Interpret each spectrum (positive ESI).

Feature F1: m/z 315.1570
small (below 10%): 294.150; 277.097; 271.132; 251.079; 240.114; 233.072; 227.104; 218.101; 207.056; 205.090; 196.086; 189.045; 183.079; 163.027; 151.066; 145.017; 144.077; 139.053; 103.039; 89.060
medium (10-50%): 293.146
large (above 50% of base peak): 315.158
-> Reads as metal adduct ion. RT = 180 s

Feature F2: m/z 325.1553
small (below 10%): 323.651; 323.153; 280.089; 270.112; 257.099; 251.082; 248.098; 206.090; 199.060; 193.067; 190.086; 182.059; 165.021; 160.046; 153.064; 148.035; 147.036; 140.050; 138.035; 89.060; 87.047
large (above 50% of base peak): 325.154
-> Tentative composition C19H21N2O3+. A better scan would help confirm this. RT = 181 s

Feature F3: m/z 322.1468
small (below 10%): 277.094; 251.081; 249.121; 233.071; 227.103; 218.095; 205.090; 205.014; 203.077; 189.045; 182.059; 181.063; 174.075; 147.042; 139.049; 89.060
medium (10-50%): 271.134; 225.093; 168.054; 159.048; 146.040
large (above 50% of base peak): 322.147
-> By mass alone: 139.049 C6H7N2O2+, 89.060 C4H9O2+. Possible markers: 89.060 (polyethylene glycol unit). RT = 180 s

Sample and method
Organism: Homo sapiens
Acquired on: maXis impact HD
Run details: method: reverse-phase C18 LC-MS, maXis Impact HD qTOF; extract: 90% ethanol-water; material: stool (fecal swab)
Project: American Gut Phase 1 - Metabolomics
Tags: human, stool, fecal, metabolome
